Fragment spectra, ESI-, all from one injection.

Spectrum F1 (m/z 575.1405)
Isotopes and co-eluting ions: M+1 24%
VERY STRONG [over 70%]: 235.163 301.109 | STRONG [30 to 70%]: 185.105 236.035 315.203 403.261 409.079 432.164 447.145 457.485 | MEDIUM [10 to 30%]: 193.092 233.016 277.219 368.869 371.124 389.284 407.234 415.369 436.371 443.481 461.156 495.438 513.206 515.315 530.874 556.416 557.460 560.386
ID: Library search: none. Candidate ion formulas, none certain: C19H33N2O14P2- (53% of fragment height). Observed at 39.7 min. CE 35.

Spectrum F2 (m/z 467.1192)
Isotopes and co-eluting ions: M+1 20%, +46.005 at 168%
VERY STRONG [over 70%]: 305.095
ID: Ion formula probably C21H23O12-. A better scan would help confirm this. Some main peaks are unassigned, so the spectrum may be mixed. Observed at 39.4 min. CE 35.

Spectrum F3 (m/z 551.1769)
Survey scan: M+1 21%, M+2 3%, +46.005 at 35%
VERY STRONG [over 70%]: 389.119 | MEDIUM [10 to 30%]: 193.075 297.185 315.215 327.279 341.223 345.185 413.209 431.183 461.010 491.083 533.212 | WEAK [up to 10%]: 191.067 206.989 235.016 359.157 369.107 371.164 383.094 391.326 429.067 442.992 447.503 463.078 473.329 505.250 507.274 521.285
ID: Ion formula probably C26H31O13-. A better scan would help confirm this. Some main peaks are unassigned, so the spectrum may be mixed. Observed at 39.2 min. CE 35.

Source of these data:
Listed for the study as a whole: Petroselinum crispum, blank sample
Instrument: LTQ-FT (Thermo Fisher Scientific)
Sample metadata: cultivar: Paramount; tissue: root; organism: Petroselinum crispum; treatment: cultivation shelf grown, 34S labeled
Project: LC-MS analysis of parsley
